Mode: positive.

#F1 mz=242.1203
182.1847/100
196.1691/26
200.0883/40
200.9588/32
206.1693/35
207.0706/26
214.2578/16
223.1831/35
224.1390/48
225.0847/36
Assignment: Tentative composition C12H20NO2S+. A better scan would help confirm this. Much of the strong signal is not assigned to this ion. tR 0.1 min.

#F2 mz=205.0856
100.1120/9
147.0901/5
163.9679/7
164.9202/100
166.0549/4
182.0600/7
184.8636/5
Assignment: Likely inorganic or metal-containing ion. A better scan would help confirm this. (p = 0.78). tR 0.2 min.

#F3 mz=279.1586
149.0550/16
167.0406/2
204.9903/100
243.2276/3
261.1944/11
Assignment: Ion formula C16H23O4+; adduct and structure open. A better scan would help confirm this. Much of the strong signal is not assigned to this ion. tR 0.3 min.

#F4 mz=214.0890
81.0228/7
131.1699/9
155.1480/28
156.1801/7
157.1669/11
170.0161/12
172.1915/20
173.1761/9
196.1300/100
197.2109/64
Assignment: Tentative composition C10H16NO2S+. A better scan would help confirm this. Much of the strong signal is not assigned to this ion. tR 0.3 min.

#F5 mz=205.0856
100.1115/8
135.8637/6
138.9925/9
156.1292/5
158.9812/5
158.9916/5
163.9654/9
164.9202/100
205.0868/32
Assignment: Likely inorganic or metal-containing ion. A better scan would help confirm this. (p = 0.78). tR 0.6 min.

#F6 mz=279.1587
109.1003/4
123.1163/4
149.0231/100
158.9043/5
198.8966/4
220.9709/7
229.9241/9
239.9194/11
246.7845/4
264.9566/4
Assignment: Likely formula C16H22O4 ([M+H]+, ion C16H23O4+). Class: Benzene and substituted derivatives. A better scan would help confirm this. (p = 0.89). tR 1.0 min.
Ranked candidates for C16H22O4 [M+H]+: Dibutyl phthalate, CCCCOC(=O)c1ccccc1C(=O)OCCCC, p=0.29 | Diisobutyl phthalate, CC(C)COC(=O)c1ccccc1C(=O)OCC(C)C, p=0.09 | MEHP, CCCCC(CC)COC(=O)c1ccccc1C(=O)O, p=0.06 | Octyl hydrogen phthalate, CCCCCCCCOC(=O)c1ccccc1C(=O)O, p=0.04 | not listed, p=0.52
Assigned peaks: 149.0231 C8H5O3+ | 123.1163 C9H15+

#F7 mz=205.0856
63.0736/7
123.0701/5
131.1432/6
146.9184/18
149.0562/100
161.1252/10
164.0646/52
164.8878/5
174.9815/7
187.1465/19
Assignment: Tentative composition C12H13O3+. A better scan would help confirm this. Much of the strong signal is not assigned to this ion. tR 1.3 min.

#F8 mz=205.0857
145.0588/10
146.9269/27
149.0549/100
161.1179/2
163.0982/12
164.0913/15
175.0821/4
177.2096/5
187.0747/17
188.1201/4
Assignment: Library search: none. No confident formula. Losses from the precursor: H2O to 187.0747. tR 1.7 min.

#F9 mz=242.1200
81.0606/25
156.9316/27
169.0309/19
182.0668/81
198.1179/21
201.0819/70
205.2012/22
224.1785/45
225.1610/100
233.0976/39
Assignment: Tentative composition C12H20NO2S+. A better scan would help confirm this. Much of the strong signal is not assigned to this ion. tR 1.8 min.

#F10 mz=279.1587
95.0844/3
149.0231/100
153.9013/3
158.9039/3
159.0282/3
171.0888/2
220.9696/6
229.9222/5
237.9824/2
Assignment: Likely formula C16H22O4 ([M+H]+, ion C16H23O4+). Class: Benzene and substituted derivatives. (p = 0.90). tR 2.0 min.
Ranked candidates for C16H22O4 [M+H]+: Dibutyl phthalate, CCCCOC(=O)c1ccccc1C(=O)OCCCC, p=0.30 | Diisobutyl phthalate, CC(C)COC(=O)c1ccccc1C(=O)OCC(C)C, p=0.08 | MEHP, CCCCC(CC)COC(=O)c1ccccc1C(=O)O, p=0.05 | Octyl hydrogen phthalate, CCCCCCCCOC(=O)c1ccccc1C(=O)O, p=0.05 | not listed, p=0.52
Assigned peaks: 149.0231 C8H5O3+

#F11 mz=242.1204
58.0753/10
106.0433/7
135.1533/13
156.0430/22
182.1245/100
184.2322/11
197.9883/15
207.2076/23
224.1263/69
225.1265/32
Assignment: Tentative composition C12H20NO2S+. A better scan would help confirm this. Much of the strong signal is not assigned to this ion. tR 2.2 min.

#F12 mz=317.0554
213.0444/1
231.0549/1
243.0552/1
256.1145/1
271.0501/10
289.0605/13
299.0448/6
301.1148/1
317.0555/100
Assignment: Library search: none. Tentative formulas, best first: C13H14N2NaO4S+, score 0.53. If right, neutral C13H14N2O4S, [M+Na]+. Assuming C13H14N2NaO4S+: fragments: 299.0448 C13H12N2NaO3S+, 289.0605 C12H14N2NaO3S+, 271.0501 C12H12N2NaO2S+, 243.0552 C11H12N2NaOS+, 231.0549 C10H12N2NaOS+, 213.0444 C10H10N2NaS+. Losses from the precursor: H2O to 299.0448, CO to 289.0605, CH2O2 to 271.0501. tR 2.2 min.

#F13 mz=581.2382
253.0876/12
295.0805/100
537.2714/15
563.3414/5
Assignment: Tentative composition C33H33N4O6+. A better scan would help confirm this. tR 2.4 min.

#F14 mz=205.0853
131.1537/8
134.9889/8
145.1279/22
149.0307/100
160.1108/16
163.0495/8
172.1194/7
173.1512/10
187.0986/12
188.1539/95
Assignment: Tentative composition C12H13O3+. May be an in-source fragment. Much of the strong signal is not assigned to this ion. tR 2.4 min.

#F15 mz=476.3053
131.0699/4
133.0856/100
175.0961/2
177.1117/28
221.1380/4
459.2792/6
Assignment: Likely decaethylene glycol, OCCOCCOCCOCCOCCOCCOCCOCCOCCOCCO (C20H42O11, [M+NH4]+). Class: Organooxygen compounds. (p = 0.87). tR 2.4 min.
Ranked candidates for C20H42O11 [M+NH4]+: decaethylene glycol, OCCOCCOCCOCCOCCOCCOCCOCCOCCOCCO, p=0.87 | not listed, p=0.13
Assigned peaks: 459.2792 C20H43O11+ loss of NH3 | 177.1117 C8H17O4+ (*CCOCCOCCOCCO) | 133.0856 C6H13O3+ (*CCOCCOCCO)

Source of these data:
Organism: Homo sapiens
MS platform: LTQ Velos ETD
Material: blood plasma
Method: LC-MS/MS lipidomics, positive mode
Clinical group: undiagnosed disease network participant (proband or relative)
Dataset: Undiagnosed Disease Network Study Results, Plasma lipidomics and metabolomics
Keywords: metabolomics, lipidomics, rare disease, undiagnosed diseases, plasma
